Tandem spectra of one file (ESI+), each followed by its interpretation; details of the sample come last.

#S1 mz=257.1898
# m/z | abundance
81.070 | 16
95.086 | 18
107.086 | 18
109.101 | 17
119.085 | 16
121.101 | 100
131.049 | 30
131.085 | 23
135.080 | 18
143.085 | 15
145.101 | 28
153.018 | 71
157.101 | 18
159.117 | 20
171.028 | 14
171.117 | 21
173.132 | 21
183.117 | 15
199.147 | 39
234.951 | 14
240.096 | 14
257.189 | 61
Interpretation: By mass alone: 171.117 C13H15+, 159.117 C12H15+, 157.101 C12H13+, 145.101 C11H13+, 143.085 C11H11+, 135.080 C9H11O+, 131.085 C10H11+, 119.085 C9H11+, 109.101 C8H13+, 107.086 C8H11+, 95.086 C7H11+, 81.070 C6H9+. RT 4.6 min.

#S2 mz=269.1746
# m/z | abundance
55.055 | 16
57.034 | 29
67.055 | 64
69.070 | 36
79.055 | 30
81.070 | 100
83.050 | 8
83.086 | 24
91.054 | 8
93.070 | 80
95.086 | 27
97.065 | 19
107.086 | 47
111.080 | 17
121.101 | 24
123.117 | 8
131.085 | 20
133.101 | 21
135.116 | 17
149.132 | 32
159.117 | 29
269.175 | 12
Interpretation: By mass alone: 149.132 C11H17+, 123.117 C9H15+, 111.080 C7H11O+, 107.086 C8H11+, 97.065 C6H9O+, 95.086 C7H11+, 93.070 C7H9+, 91.054 C7H7+, 83.086 C6H11+, 83.050 C5H7O+, 81.070 C6H9+, 79.055 C6H7+, 69.070 C5H9+, 67.055 C5H7+, 57.034 C3H5O+, 55.055 C4H7+. RT 4.6 min.

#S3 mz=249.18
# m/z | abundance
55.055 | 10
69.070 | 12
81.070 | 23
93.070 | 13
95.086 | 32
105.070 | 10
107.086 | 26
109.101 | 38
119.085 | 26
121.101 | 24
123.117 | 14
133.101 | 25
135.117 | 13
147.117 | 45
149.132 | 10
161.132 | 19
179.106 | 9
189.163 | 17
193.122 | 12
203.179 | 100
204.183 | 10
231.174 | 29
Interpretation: By mass alone: 69.070 C5H9+, 55.055 C4H7+. RT 5.1 min.

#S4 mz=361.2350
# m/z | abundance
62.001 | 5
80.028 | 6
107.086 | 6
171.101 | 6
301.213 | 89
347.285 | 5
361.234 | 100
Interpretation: By mass alone: 107.086 C8H11+. RT 5.2 min.

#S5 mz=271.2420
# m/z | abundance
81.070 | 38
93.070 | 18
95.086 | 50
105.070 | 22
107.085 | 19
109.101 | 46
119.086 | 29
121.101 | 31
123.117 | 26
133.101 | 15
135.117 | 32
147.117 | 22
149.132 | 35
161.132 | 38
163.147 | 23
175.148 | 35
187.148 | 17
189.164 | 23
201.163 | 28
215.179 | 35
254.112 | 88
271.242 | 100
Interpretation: By mass alone: 161.132 C12H17+, 149.132 C11H17+, 147.117 C11H15+, 123.117 C9H15+, 119.086 C9H11+, 109.101 C8H13+, 107.085 C8H11+, 105.070 C8H9+, 95.086 C7H11+, 93.070 C7H9+, 81.070 C6H9+. RT 5.3 min.

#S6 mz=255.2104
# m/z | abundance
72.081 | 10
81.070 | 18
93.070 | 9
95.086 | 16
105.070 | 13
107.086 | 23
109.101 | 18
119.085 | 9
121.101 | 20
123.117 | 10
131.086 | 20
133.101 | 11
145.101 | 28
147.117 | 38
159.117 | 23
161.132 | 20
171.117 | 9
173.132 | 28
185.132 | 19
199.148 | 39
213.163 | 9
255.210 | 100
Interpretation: By mass alone: 173.132 C13H17+, 171.117 C13H15+, 161.132 C12H17+, 159.117 C12H15+, 147.117 C11H15+, 145.101 C11H13+, 131.086 C10H11+, 123.117 C9H15+, 119.085 C9H11+, 109.101 C8H13+, 107.086 C8H11+, 105.070 C8H9+, 95.086 C7H11+, 93.070 C7H9+, 81.070 C6H9+. RT 5.4 min.

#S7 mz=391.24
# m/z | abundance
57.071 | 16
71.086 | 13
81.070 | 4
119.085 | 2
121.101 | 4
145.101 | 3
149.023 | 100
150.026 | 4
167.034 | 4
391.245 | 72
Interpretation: By mass alone: 71.086 C5H11+, 57.071 C4H9+. RT 5.4 min.

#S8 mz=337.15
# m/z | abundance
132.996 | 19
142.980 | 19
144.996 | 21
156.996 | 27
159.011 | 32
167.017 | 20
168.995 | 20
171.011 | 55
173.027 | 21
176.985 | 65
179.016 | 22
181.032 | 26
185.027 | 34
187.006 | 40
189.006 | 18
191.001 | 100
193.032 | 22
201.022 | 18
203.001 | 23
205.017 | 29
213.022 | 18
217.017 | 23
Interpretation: No confident match or formula. RT 5.7 min.

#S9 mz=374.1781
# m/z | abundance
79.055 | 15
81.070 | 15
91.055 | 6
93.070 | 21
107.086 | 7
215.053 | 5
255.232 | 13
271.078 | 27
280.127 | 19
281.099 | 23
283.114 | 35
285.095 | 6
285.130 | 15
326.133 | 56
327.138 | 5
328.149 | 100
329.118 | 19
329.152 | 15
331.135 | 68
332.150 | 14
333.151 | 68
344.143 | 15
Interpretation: By mass alone: 107.086 C8H11+, 93.070 C7H9+, 91.055 C7H7+, 81.070 C6H9+, 79.055 C6H7+. RT 5.7 min.

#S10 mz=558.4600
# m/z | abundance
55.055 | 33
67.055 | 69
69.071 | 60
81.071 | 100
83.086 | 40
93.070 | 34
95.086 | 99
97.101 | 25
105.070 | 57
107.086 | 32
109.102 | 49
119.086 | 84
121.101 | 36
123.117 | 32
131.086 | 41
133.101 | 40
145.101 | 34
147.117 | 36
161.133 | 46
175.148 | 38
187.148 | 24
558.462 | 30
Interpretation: The ion is C36H61O4+. The selected precursor is its M+1 isotope peak. RT 5.7 min.

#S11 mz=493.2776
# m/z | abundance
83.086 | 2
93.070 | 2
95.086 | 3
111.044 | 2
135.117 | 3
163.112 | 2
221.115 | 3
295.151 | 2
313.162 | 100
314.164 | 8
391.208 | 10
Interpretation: Unknown. RT 5.8 min.

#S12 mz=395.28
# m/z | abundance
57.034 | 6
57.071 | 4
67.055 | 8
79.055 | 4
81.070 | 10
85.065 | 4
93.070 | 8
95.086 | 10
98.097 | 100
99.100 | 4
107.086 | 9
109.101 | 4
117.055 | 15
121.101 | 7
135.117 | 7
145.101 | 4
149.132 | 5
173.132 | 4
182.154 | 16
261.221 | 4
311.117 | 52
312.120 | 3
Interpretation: By mass alone: 117.055 C5H9O3+, 107.086 C8H11+, 98.097 C6H12N+, 95.086 C7H11+, 93.070 C7H9+, 81.070 C6H9+, 67.055 C5H7+, 57.034 C3H5O+. RT 5.9 min.

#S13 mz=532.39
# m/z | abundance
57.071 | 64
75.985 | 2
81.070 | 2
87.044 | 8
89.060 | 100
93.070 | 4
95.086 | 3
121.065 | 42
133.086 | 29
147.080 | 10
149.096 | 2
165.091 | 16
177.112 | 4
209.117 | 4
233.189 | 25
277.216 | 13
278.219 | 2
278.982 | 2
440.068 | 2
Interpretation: By mass alone: 121.065 C8H9O+, 89.060 C4H9O2+, 87.044 C4H7O2+, 57.071 C4H9+. Often a marker: 89.060 (polyethylene glycol unit); isomers are possible. RT 6.0 min.

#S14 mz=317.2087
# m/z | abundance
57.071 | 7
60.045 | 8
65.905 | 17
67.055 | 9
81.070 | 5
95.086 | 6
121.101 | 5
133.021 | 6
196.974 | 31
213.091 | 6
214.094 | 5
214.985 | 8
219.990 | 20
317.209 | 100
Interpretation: By mass alone: 95.086 C7H11+, 81.070 C6H9+, 67.055 C5H7+, 60.045 C2H6NO+, 57.071 C4H9+. RT 6.0 min.

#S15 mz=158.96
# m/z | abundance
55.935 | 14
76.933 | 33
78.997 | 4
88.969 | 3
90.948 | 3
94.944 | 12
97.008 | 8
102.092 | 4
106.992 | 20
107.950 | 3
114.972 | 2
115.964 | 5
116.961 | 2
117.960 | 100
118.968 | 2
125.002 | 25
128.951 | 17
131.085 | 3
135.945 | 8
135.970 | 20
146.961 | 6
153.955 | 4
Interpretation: Probably not a sample metabolite as such: calcium adduct ion, CaC4H2NO2Na+. RT 6.1 min.

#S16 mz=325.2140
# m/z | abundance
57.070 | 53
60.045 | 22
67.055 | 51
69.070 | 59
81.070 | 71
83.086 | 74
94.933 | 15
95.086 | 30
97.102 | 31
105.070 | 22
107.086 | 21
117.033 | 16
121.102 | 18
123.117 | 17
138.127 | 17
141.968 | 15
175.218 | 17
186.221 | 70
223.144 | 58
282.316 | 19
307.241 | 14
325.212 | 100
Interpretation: By mass alone: 123.117 C9H15+, 107.086 C8H11+, 105.070 C8H9+, 97.102 C7H13+, 95.086 C7H11+, 83.086 C6H11+, 81.070 C6H9+, 69.070 C5H9+, 67.055 C5H7+, 60.045 C2H6NO+, 57.070 C4H9+. RT 6.2 min.

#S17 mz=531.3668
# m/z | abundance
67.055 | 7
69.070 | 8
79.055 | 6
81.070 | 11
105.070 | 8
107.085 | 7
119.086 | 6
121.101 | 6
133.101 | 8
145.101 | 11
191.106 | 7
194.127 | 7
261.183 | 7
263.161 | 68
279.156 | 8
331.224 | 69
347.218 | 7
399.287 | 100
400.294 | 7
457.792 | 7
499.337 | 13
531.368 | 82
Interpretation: By mass alone: 145.101 C11H13+, 119.086 C9H11+, 107.085 C8H11+, 105.070 C8H9+, 81.070 C6H9+, 69.070 C5H9+, 67.055 C5H7+. RT 6.2 min.

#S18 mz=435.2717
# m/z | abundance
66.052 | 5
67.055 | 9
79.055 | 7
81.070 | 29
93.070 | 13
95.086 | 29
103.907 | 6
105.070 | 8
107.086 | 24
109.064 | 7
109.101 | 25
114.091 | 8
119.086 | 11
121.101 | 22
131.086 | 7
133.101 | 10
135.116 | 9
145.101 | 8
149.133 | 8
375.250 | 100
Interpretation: By mass alone: 149.133 C11H17+, 145.101 C11H13+, 119.086 C9H11+, 114.091 C6H12NO+, 109.101 C8H13+, 107.086 C8H11+, 105.070 C8H9+, 95.086 C7H11+, 93.070 C7H9+, 81.070 C6H9+, 79.055 C6H7+, 67.055 C5H7+. RT 6.2 min.

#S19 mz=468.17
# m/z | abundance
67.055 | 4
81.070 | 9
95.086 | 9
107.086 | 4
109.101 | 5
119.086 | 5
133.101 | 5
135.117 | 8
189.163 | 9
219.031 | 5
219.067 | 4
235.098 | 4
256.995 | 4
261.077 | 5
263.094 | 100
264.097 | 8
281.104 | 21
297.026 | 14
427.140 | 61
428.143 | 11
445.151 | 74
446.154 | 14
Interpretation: By mass alone: 95.086 C7H11+, 81.070 C6H9+. RT 6.3 min.

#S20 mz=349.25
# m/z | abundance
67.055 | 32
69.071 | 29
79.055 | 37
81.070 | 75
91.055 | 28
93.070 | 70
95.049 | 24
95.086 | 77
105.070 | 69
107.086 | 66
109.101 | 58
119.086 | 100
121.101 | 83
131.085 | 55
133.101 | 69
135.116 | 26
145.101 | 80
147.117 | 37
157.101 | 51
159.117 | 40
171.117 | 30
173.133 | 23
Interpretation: By mass alone: 173.133 C13H17+, 171.117 C13H15+, 159.117 C12H15+, 157.101 C12H13+, 147.117 C11H15+, 145.101 C11H13+, 131.085 C10H11+, 119.086 C9H11+, 109.101 C8H13+, 107.086 C8H11+, 105.070 C8H9+, 95.086 C7H11+, 95.049 C6H7O+, 93.070 C7H9+, 91.055 C7H7+, 81.070 C6H9+, 79.055 C6H7+, 69.071 C5H9+, 67.055 C5H7+. Often a marker: 91.055 (benzyl or tropylium); isomers are possible. RT 6.4 min.

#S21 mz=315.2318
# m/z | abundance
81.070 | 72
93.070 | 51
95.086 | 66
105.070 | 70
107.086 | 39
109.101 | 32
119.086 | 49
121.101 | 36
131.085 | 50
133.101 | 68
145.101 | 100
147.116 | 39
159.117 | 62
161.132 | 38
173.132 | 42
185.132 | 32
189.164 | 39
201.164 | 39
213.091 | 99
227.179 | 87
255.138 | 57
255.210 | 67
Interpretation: By mass alone: 173.132 C13H17+, 161.132 C12H17+, 159.117 C12H15+, 147.116 C11H15+, 145.101 C11H13+, 131.085 C10H11+, 119.086 C9H11+, 109.101 C8H13+, 107.086 C8H11+, 105.070 C8H9+, 95.086 C7H11+, 93.070 C7H9+, 81.070 C6H9+. RT 6.5 min.

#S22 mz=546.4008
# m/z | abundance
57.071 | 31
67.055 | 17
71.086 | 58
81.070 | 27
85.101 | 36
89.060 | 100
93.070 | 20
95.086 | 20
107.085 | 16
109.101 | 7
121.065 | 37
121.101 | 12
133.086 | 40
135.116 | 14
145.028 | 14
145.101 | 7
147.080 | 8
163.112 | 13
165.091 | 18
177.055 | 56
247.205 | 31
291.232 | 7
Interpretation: By mass alone: 145.101 C11H13+, 121.065 C8H9O+, 109.101 C8H13+, 107.085 C8H11+, 95.086 C7H11+, 93.070 C7H9+, 89.060 C4H9O2+, 85.101 C6H13+, 81.070 C6H9+, 71.086 C5H11+, 67.055 C5H7+, 57.071 C4H9+. Often a marker: 89.060 (polyethylene glycol unit); isomers are possible. RT 6.5 min.

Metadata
Organism or sample type: Euphorbiaceae
Mass spectrometer: Q-Exactive Plus
Preparation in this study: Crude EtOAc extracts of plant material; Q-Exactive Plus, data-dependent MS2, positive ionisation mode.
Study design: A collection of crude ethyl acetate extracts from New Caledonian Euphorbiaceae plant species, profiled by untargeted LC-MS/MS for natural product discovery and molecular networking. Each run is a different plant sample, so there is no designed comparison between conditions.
Method: Q-Exactive Plus, ddMS2, positive mode
Extract: ethyl acetate
Material: plant crude extract
Setting: New Caledonia
Dataset: New Caledonian Euphorbiaceae part1
